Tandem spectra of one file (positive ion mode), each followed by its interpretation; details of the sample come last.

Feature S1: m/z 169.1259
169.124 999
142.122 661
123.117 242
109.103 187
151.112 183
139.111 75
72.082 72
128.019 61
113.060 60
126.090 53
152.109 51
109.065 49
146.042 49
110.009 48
Unassigned. Retention 0.5 min.

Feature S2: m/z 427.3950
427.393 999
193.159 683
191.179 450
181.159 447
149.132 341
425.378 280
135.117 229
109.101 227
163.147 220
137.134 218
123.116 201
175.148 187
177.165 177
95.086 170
Ion C30H51O+, likely [M+H]+ of C30H50O; structure open. Confidence 0.77. Retention 12.7 min.
Peak assignments: 95.086 C7H11+; 109.101 C8H13+; 137.134 C10H17+; 175.148 C13H19+; 177.165 C13H21+; 181.159 C12H21O+; 193.159 C13H21O+; 427.393 C30H51O+ (precursor)
Ranked candidates for C30H50O [M+H]+: Friedelin, CC1C(=O)CCC2C1(C)CCC1C2(C)CCC2(C)C3CC(C)(C)CCC3(C)CCC12C, p=0.13; Friedelan-7-one, CC1CCCC2C1(C)CC(=O)C1C2(C)CCC2(C)C3CC(C)(C)CCC3(C)CCC12C, p=0.05; other, p=0.82

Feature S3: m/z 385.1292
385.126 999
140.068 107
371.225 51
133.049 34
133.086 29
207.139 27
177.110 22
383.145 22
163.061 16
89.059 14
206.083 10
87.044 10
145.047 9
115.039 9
Low-mass fragments fit 89.059 C4H9O2+, 87.044 C4H7O2+. Retention 0.5 min.

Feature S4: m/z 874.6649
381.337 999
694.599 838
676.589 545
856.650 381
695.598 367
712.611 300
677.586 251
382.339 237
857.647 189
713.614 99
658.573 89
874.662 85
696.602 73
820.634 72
Mass differences fit H2O to 856.650, C6H10O5 to 712.611, C6H12O6 to 694.599. Retention 11.6 min.

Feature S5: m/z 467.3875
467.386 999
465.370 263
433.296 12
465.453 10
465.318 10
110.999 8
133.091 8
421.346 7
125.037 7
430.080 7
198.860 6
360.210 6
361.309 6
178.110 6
The ion is C30H52NaO2+. Another ion of the same compound would help confirm this. Retention 12.0 min.

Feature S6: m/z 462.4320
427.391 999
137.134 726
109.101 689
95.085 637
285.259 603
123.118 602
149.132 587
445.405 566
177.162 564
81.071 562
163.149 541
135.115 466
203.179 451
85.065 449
Ion C30H56NO2+, likely [M+NH4]+ of C30H52O2; structure open. Confidence 0.86. Retention 11.8 min.
Peak assignments: 81.071 C6H9+; 85.065 C5H9O+; 95.085 C7H11+; 109.101 C8H13+; 137.134 C10H17+; 177.162 C13H21+; 427.391 C30H51O+ loss of H2O + NH3; 445.405 C30H53O2+ loss of NH3

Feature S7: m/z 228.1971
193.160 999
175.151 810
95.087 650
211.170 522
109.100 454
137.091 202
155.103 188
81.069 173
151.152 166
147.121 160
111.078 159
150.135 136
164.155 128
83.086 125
Mass differences fit NH3 to 211.170, H2O + NH3 to 193.160. Low-mass fragments fit 95.087 C7H11+, 83.086 C6H11+. Retention 10.3 min.

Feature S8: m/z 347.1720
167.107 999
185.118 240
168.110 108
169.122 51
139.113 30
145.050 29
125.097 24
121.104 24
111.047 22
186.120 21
Mass differences fit C6H10O5 to 185.118, C6H12O6 to 167.107. Retention 0.6 min.

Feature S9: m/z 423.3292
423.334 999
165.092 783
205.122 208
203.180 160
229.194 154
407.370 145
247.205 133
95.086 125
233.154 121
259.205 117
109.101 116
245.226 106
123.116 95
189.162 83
Candidate ion formulas, none certain: C29H43O2+ 0.13. Low-mass fragments fit 95.086 C7H11+. Retention 11.0 min.

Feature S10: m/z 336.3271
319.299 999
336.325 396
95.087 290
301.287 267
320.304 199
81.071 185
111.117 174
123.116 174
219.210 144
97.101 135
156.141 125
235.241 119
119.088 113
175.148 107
Ion formula probably C22H42NO+. Confidence 0.86. Retention 11.3 min.
Peak assignments: 81.071 C6H9+; 95.087 C7H11+; 97.101 C7H13+; 111.117 C8H15+; 175.148 C13H19+; 219.210 C16H27+; 235.241 C17H31+; 301.287 C22H37+ loss of H2O + NH3; 319.299 C22H39O+ loss of NH3; 336.325 C22H42NO+ (precursor)

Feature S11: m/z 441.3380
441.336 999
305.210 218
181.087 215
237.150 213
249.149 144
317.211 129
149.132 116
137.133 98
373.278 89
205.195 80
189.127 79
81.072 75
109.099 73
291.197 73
Ion C29H45O3+, likely [M+H]+ of C29H44O3; structure open. Likely class: Prenol lipids. Confidence 0.86. Retention 11.7 min.
Peak assignments: 109.099 C8H13+; 137.133 C10H17+; 181.087 C10H13O3+; 189.127 C13H17O+; 205.195 C15H25+; 237.150 C14H21O3+; 249.149 C15H21O3+; 291.197 C18H27O3+; 305.210 C19H29O3+; 317.211 C20H29O3+; 373.278 C24H37O3+ loss of C5H8; 441.336 C29H45O3+ (precursor)
Ranked candidates for C29H44O3 [M+H]+: CC1=CCCC2(CC(C(C)C)C3=C(O2)C(C)(C)C(=O)C(C)(C)C3=O)C2CC(C)(C)C2CC1, p=0.07; COC1=C(C)C2=C(C(=O)C1(C)C)C(C(C)C)CC1(CCC=C(C)CCC3C1CC3(C)C)O2, p=0.06; C=C1CCC2C(C(C)C)C3=C(OC2(C)CCC2C1CC2(C)C)C(C)=C(OC)C(C)(C)C3=O, p=0.05; other, p=0.82

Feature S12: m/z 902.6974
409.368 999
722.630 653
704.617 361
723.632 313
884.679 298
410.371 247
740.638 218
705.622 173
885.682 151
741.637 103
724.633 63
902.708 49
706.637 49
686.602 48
Mass differences fit C6H10O5 to 740.638, C6H12O6 to 722.630. Retention 13.3 min.

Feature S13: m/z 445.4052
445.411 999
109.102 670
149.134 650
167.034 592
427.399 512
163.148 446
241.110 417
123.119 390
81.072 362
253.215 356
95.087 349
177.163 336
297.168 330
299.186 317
Low-mass fragments fit 95.087 C7H11+, 81.072 C6H9+. Retention 11.7 min.

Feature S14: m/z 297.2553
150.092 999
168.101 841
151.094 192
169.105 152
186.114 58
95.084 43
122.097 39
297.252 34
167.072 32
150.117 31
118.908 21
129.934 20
Ion C17H33N2O2+, likely [M+NH4]+ of C17H29NO2; structure open. Confidence 0.74. Retention 7.2 min.
Peak assignments: 95.084 C7H11+; 150.092 C9H12NO+; 168.101 C9H14NO2+; 297.252 C17H33N2O2+ (precursor)

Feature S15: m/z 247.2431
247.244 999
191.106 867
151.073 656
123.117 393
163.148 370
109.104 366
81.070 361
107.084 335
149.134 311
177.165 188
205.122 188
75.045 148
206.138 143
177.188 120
Ion formula probably C18H31+. A better scan would help confirm this. Retention 13.8 min.

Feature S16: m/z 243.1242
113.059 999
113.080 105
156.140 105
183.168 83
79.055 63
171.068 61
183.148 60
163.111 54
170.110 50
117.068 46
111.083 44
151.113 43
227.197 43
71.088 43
Candidate ion formulas, none certain: C13H15N4O+ 0.15. Retention 1.0 min.

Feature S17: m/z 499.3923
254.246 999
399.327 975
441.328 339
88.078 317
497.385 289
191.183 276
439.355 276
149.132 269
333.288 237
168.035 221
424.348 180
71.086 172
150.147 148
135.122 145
Low-mass fragments fit 88.078 C4H10NO+, 71.086 C5H11+. Retention 13.6 min.

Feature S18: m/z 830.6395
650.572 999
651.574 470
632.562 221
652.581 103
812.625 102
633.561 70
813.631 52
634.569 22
Mass differences fit H2O to 812.625, C6H12O6 to 650.572. Retention 13.2 min.

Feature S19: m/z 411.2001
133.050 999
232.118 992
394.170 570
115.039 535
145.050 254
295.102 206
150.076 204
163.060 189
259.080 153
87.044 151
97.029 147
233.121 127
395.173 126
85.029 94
Candidate ion formulas, none certain: C20H28N4NaO4+ 0.21. Low-mass fragments fit 87.044 C4H7O2+, 85.029 C4H5O2+. Retention 0.4 min.

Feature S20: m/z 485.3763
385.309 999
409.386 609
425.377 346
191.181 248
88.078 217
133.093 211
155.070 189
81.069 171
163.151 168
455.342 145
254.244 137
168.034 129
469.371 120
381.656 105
Candidate ion formulas, none certain: C27H53N2O3S+ 0.11. Retention 12.8 min.

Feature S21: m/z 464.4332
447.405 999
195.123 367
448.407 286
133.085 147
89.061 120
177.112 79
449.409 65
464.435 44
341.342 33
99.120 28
Tentatively 2-[2-[2-(2-octadecoxyethoxy)ethoxy]ethoxy]ethanol, CCCCCCCCCCCCCCCCCCOCCOCCOCCOCCO or a related isomer (C26H54O5, [M+NH4]+). Confidence 0.56. Retention 13.7 min.
Peak assignments: 195.123 C8H19O5+; 447.405 C26H55O5+ loss of NH3; 464.435 C26H58NO5+ (precursor)
Ranked candidates for C26H54O5 [M+NH4]+: 2-[2-[2-(2-octadecoxyethoxy)ethoxy]ethoxy]ethanol, CCCCCCCCCCCCCCCCCCOCCOCCOCCOCCO, p=0.56; other, p=0.44

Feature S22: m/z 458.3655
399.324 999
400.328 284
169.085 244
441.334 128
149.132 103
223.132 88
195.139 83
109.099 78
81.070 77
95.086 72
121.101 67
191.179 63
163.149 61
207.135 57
Low-mass fragments fit 95.086 C7H11+, 81.070 C6H9+. Retention 13.6 min.

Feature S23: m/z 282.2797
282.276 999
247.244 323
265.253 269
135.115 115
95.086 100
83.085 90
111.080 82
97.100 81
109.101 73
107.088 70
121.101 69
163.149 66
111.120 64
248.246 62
Tentatively the lipid FA 18:1 amide (C18H35NO, [M+H]+). Confidence 0.54. Retention 8.2 min.
Peak assignments: 83.085 C6H11+; 95.086 C7H11+; 97.100 C7H13+; 109.101 C8H13+; 111.080 C7H11O+; 247.244 C18H31+ loss of H2O + NH3; 265.253 C18H33O+ loss of NH3; 282.276 C18H36NO+ (precursor)

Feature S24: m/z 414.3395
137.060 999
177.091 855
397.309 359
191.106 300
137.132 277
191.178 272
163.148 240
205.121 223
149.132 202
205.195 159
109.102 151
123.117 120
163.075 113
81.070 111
Tentatively delta-Tocotrienol, CC(C)=CCCC(C)=CCCC(C)=CCCC1(C)CCc2cc(O)cc(C)c2O1 or a related isomer (C27H40O2, [M+NH4]+). Confidence 0.69. Retention 12.9 min.
Peak assignments: 81.070 C6H9+; 109.102 C8H13+; 137.060 C8H9O2+; 137.132 C10H17+; 163.075 C10H11O2+; 177.091 C11H13O2+; 191.106 C12H15O2+; 205.121 C13H17O2+; 205.195 C15H25+; 397.309 C27H41O2+ loss of NH3
Ranked candidates for C27H40O2 [M+NH4]+: delta-Tocotrienol, CC(C)=CCCC(C)=CCCC(C)=CCCC1(C)CCc2cc(O)cc(C)c2O1, p=0.09; CC(C)=CCCC(C)=CCCC(C)=CCCC1(C)CCc2cc(O)c(C)cc2O1, p=0.05; CC(C)=CCCC(C)=CCCC(C)=CCCC1(C)CCc2c(ccc(O)c2C)O1, p=0.04; CC(C)=CCCC(C)=CCCC(C)=CCCC1(C)CCc2c(C)ccc(O)c2O1, p=0.03; other, p=0.79

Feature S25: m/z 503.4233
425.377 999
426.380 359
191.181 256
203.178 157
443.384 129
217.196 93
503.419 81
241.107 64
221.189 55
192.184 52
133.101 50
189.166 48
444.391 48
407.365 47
Candidate ion formulas, none certain: C31H55N2O3+ 0.36. Mass differences fit C6H6 to 425.377. Retention 12.5 min.

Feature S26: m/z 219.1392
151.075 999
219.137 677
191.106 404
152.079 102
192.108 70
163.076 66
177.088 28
Candidate ion formulas, none certain: C14H19O2+ 0.78. Under C14H19O2+: fragments: 191.106 C12H15O2+, 163.076 C10H11O2+, 151.075 C9H11O2+. Mass differences fit C5H8 to 151.075. Retention 13.8 min.

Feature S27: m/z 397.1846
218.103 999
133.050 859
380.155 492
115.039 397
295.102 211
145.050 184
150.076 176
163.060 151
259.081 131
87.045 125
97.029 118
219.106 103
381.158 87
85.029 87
Candidate ion formulas, none certain: C19H26N4NaO4+ 0.19. Mass differences fit NH3 to 380.155. Low-mass fragments fit 87.045 C4H7O2+, 85.029 C4H5O2+. Retention 0.4 min.

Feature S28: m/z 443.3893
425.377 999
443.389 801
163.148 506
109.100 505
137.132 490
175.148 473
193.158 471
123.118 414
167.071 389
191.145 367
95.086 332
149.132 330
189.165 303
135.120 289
Ion C30H51O2+, likely [M+H]+ of C30H50O2; structure open. Likely class: Prenol lipids. Confidence 0.82. Retention 12.6 min.
Peak assignments: 95.086 C7H11+; 109.100 C8H13+; 137.132 C10H17+; 175.148 C13H19+; 189.165 C14H21+; 191.145 C13H19O+; 193.158 C13H21O+; 425.377 C30H49O+ loss of H2O; 443.389 C30H51O2+ (precursor)

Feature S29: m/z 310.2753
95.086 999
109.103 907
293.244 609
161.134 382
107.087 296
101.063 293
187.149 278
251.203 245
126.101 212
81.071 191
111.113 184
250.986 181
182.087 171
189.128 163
Ion formula probably C19H36NO2+. Confidence 0.82. Retention 11.1 min.
Peak assignments: 81.071 C6H9+; 95.086 C7H11+; 107.087 C8H11+; 109.103 C8H13+; 161.134 C12H17+; 251.203 C16H27O2+ loss of C3H9N; 293.244 C19H33O2+ loss of NH3

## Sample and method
Organism: Euphorbia platyclada
Mass spectrometer: Maxis II q-TOF
Preparation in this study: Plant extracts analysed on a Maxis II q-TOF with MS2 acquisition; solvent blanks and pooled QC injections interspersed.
Material: stem
Project: Various plant parts
Keywords: Euphorbia, LC-MS
